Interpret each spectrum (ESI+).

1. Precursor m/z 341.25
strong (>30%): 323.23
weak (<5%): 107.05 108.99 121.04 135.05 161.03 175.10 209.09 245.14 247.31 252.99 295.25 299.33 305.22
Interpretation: Tentative composition C23H33O2+. This spectrum alone may not be enough to confirm it. tR 64.7 min. Collision energy 35.

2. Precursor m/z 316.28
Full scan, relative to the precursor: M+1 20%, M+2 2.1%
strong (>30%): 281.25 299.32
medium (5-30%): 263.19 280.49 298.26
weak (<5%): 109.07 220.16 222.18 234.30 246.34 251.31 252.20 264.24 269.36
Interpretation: Tentative composition C18H38NO3+. This spectrum alone may not be enough to confirm it. tR 64.6 min. Collision energy 35.

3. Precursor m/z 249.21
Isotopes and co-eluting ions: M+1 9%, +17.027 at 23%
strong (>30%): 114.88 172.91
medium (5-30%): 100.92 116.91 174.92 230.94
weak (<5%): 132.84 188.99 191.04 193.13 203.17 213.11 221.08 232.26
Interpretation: Tentative composition C13H29O4+. This spectrum alone may not be enough to confirm it. tR 66.0 min. Collision energy 35.

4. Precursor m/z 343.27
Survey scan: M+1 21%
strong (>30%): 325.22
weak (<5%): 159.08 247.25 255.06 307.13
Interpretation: Tentative composition C20H39O2S+. This spectrum alone may not be enough to confirm it. tR 65.1 min. Collision energy 35.

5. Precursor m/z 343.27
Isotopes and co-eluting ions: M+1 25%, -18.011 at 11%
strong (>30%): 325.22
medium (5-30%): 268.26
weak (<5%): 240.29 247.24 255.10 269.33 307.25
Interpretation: Tentative composition C20H39O2S+. This spectrum alone may not be enough to confirm it. tR 66.2 min. Collision energy 35.

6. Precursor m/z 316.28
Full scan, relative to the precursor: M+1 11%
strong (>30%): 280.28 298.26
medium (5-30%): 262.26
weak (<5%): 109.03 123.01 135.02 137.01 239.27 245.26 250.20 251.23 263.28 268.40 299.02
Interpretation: Tentative composition C18H38NO3+. This spectrum alone may not be enough to confirm it. tR 64.9 min. Collision energy 35.

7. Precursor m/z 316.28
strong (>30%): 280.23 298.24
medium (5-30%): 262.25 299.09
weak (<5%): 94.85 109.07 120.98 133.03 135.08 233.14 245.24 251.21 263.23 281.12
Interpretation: Tentative composition C18H38NO3+. This spectrum alone may not be enough to confirm it. tR 64.9 min. Collision energy 35.

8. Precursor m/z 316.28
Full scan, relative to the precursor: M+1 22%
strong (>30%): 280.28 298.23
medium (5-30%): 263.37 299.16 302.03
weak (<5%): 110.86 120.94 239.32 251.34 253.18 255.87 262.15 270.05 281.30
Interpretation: Tentative composition C18H38NO3+. This spectrum alone may not be enough to confirm it. tR 65.0 min. Collision energy 35.

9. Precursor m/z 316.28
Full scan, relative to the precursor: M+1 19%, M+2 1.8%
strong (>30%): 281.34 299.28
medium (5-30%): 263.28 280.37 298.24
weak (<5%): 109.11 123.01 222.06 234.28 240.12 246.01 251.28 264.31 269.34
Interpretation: Tentative composition C18H38NO3+. This spectrum alone may not be enough to confirm it. tR 64.5 min. Collision energy 35.

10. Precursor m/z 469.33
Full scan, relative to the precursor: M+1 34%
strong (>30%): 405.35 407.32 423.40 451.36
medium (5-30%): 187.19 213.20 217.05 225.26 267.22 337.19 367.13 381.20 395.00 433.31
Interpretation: Tentative composition C30H45O4+. This spectrum alone may not be enough to confirm it. tR 65.9 min. Collision energy 35.

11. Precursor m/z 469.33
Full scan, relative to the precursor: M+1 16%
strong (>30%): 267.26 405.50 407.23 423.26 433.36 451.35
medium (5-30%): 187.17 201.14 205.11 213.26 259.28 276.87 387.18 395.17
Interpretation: Tentative composition C30H45O4+. This spectrum alone may not be enough to confirm it. tR 65.8 min. Collision energy 35.

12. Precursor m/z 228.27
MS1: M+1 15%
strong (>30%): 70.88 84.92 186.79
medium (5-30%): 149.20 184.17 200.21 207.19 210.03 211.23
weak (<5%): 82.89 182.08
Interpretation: Tentative composition C15H34N+. This spectrum alone may not be enough to confirm it. tR 65.5 min. Collision energy 35.

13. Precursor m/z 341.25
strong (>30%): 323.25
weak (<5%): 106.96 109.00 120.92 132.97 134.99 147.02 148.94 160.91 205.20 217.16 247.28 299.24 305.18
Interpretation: Tentative composition C23H33O2+. This spectrum alone may not be enough to confirm it. tR 66.2 min. Collision energy 35.

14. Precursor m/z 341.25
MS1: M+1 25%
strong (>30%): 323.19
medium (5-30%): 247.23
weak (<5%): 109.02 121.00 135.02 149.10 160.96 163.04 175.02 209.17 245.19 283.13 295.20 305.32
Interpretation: Tentative composition C23H33O2+. This spectrum alone may not be enough to confirm it. tR 65.8 min. Collision energy 35.

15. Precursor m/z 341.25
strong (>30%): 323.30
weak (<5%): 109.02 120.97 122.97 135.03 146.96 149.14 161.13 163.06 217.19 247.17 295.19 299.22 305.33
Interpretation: Tentative composition C23H33O2+. This spectrum alone may not be enough to confirm it. tR 65.8 min. Collision energy 35.

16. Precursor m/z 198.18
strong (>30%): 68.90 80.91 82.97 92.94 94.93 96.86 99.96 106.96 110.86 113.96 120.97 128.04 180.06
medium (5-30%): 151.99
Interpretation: Tentative composition C12H24NO+. This spectrum alone may not be enough to confirm it. tR 66.2 min. Collision energy 35.

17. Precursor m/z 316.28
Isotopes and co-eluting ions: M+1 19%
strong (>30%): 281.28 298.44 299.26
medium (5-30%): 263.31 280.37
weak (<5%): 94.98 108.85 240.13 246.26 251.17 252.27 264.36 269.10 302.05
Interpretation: Tentative composition C18H38NO3+. This spectrum alone may not be enough to confirm it. tR 64.4 min. Collision energy 35.

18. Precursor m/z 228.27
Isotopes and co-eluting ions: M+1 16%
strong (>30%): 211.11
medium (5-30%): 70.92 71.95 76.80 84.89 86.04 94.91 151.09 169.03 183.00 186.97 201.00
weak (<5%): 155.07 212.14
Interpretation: Tentative composition C15H34N+. This spectrum alone may not be enough to confirm it. tR 65.6 min. Collision energy 35.

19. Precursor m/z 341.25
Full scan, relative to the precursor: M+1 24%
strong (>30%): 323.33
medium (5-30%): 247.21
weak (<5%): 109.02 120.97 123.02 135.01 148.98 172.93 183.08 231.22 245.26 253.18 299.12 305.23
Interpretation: Tentative composition C23H33O2+. This spectrum alone may not be enough to confirm it. tR 66.3 min. Collision energy 35.

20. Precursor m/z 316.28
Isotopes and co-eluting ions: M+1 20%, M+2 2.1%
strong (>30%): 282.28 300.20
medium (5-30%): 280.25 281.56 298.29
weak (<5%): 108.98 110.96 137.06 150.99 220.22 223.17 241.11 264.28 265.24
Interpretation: Tentative composition C18H38NO3+. This spectrum alone may not be enough to confirm it. tR 64.6 min. Collision energy 35.

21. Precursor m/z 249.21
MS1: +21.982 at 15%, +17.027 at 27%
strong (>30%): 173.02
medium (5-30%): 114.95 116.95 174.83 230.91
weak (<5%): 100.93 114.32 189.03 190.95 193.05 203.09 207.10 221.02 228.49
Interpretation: Tentative composition C13H29O4+. This spectrum alone may not be enough to confirm it. tR 64.7 min. Collision energy 35.

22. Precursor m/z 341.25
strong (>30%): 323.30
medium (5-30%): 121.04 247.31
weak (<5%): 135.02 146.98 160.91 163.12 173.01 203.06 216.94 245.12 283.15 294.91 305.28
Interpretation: Tentative composition C23H33O2+. This spectrum alone may not be enough to confirm it. tR 64.8 min. Collision energy 35.

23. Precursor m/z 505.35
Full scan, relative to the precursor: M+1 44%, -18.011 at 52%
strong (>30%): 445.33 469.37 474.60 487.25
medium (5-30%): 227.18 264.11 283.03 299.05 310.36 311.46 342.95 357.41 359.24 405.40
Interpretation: Tentative composition C30H49O6+. This spectrum alone may not be enough to confirm it. tR 65.7 min. Collision energy 35.

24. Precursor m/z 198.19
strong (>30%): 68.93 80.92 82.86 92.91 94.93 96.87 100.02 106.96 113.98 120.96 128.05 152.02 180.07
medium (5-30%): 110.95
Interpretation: Tentative composition C12H24NO+. This spectrum alone may not be enough to confirm it. tR 66.0 min. Collision energy 35.

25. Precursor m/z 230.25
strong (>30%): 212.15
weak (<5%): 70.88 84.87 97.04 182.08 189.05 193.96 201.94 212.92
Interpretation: Tentative composition C14H32NO+. This spectrum alone may not be enough to confirm it. tR 65.3 min. Collision energy 35.

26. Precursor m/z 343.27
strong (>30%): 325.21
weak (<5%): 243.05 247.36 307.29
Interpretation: Tentative composition C20H39O2S+. This spectrum alone may not be enough to confirm it. tR 64.6 min. Collision energy 35.

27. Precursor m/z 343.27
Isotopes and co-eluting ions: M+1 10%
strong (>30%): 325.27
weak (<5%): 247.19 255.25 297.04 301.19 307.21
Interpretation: Tentative composition C20H39O2S+. This spectrum alone may not be enough to confirm it. tR 65.0 min. Collision energy 35.

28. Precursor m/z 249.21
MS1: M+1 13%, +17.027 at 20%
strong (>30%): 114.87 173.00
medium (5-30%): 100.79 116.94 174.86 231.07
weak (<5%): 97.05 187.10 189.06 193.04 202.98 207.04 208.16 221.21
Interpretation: Tentative composition C13H29O4+. This spectrum alone may not be enough to confirm it. tR 64.8 min. Collision energy 35.

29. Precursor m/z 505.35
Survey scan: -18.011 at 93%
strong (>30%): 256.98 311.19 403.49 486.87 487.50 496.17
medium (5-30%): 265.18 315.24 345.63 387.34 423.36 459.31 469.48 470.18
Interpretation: Tentative composition C30H49O6+. This spectrum alone may not be enough to confirm it. tR 66.2 min. Collision energy 35.

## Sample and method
Organisms in the study include: Daucus carota, Capsicum annuum, Malus pumila, Brassica oleracea var. italica
Mass spectrometer: LTQ-FT (Thermo Fisher Scientific)
This injection: tissue: fruit; isolate: KDRI2022_SE62_KP015; organism: Fragaria x ananassa
Project: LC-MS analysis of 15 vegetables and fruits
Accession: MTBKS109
